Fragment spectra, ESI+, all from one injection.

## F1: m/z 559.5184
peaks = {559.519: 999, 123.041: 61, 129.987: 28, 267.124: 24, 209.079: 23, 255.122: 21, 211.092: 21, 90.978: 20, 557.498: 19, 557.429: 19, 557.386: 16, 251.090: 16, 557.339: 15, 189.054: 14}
The ion is C34H68N2NaO2+. This ion alone may not settle the call. Elutes at 718 s.

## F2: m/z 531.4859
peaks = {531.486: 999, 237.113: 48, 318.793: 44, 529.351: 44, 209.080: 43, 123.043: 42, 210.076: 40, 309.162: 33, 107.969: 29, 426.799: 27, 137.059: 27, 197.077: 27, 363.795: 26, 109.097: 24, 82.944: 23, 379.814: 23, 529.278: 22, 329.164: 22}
The ion is C32H64N2NaO2+. This ion alone may not settle the call. Elutes at 674 s.

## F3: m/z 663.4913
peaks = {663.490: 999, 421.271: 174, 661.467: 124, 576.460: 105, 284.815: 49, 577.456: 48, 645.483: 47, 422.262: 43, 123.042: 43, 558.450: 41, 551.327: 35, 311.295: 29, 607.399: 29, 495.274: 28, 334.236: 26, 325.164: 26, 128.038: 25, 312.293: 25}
[M+Na]+ of C36H68N2O7; a weak lead is Topostin D (D640), CCCCCCCCCCCCCC(CC(=O)NCC(=O)NC(CO)C(=O)O)OC(=O)CCCCCCCCCCCC(C)C or something close to it. Estimated probability 0.51. Elutes at 638 s.
Fragment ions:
- 663.490 C36H68N2NaO7+ (precursor)
- 645.483 C36H66N2NaO6+ (H2O lost)
- 421.271 C21H38N2NaO5+
- 312.293 C19H38NO2+
- 311.295 C20H39O2+
- 123.042 C5H8NaO2+
Candidates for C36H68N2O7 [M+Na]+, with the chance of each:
- CC(C)CCCCCCCCCCCC(=O)OC(CCCCCCCCCCC(C)C)CC(=O)NCC(=O)NC(CO)C(=O)O, p=0.18
- Topostin D (D640), CCCCCCCCCCCCCC(CC(=O)NCC(=O)NC(CO)C(=O)O)OC(=O)CCCCCCCCCCCC(C)C, p=0.12
- NAGlySer 15:0/16:0, CCCCCCCCCCCCCCC(=O)OC(CCCCCCCC)CCCCCCC(=O)NCC(=O)NC(CO)C(=O)O, p=0.05
- none of these, p=0.65

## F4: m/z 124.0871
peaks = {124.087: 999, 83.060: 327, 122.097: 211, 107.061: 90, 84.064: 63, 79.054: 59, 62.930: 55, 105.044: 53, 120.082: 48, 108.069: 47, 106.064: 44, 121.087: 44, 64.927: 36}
The ion is C6H10N3+. Elutes at 788 s.

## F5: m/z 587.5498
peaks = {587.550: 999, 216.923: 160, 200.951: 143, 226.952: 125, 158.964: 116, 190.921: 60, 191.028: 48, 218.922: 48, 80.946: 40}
Likely inorganic or metal-containing ion. Estimated probability 0.80. Elutes at 787 s.

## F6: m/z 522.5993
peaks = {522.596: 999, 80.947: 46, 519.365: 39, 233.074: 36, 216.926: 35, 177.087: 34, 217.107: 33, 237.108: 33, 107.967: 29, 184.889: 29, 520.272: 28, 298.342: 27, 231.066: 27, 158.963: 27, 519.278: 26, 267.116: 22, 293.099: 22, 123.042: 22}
Likely inorganic or metal-containing ion. A better scan would help confirm this. Estimated probability 0.75. Elutes at 784 s.

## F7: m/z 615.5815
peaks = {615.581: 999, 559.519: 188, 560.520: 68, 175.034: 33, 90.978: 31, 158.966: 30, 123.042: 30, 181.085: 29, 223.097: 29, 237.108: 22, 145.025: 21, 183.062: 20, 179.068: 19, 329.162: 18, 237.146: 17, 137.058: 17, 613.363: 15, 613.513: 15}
Likely inorganic or metal-containing ion. A better scan would help confirm this. Estimated probability 0.78. Elutes at 723 s.

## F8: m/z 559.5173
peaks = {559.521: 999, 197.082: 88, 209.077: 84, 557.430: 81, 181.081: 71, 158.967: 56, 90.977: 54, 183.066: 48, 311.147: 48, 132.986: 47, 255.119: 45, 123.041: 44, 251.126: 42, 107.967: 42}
Likely inorganic or metal-containing ion. A better scan would help confirm this. Estimated probability 0.73. Elutes at 755 s.

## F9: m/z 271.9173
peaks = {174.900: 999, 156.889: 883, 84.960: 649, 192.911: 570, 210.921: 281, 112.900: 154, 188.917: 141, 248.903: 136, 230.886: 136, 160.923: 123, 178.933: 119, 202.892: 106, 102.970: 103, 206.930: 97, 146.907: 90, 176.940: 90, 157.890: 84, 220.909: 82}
Likely inorganic or metal-containing ion. Estimated probability 0.80. Elutes at 800 s.

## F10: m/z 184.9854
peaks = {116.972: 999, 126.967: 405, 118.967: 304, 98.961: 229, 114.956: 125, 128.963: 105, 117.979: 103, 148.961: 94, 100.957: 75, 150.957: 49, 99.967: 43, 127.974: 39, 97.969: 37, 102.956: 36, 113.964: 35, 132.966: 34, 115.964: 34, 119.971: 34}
Likely inorganic or metal-containing ion. Estimated probability 0.80. Elutes at 794 s.

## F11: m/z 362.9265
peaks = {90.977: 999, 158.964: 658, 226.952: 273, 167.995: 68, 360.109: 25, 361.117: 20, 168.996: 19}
Likely inorganic or metal-containing ion. Estimated probability 0.80. Elutes at 789 s.

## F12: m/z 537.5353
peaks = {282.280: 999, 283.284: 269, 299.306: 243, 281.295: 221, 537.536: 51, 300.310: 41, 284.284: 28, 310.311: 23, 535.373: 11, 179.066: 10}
[M+H]+ of C34H68N2O2; a weak lead is N-[2-(hexadecanoylamino)ethyl]hexadecanamide, CCCCCCCCCCCCCCCC(=O)NCCNC(=O)CCCCCCCCCCCCCCC or something close to it. Likely class: Fatty Acyls. Estimated probability 0.68. Elutes at 720 s.
Fragment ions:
- 537.536 C34H69N2O2+ (precursor)
- 299.306 C18H39N2O+
- 282.280 C18H36NO+
- 281.295 C18H37N2+
Candidates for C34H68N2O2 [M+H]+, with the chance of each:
- N-[2-(hexadecanoylamino)ethyl]hexadecanamide, CCCCCCCCCCCCCCCC(=O)NCCNC(=O)CCCCCCCCCCCCCCC, p=0.68
- none of these, p=0.32

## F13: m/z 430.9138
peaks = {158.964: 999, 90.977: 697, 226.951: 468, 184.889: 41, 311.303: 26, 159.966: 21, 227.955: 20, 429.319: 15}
Likely inorganic or metal-containing ion. Estimated probability 0.80. Elutes at 789 s.

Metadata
Organism: Homo sapiens
Instrument: maXis
Preparation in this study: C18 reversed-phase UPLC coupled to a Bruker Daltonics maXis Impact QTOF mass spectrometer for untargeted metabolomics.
Sample: method: C18 RP-UPLC, Bruker maXis Impact
Dataset: ONR Fecal match - ONR Plasma match
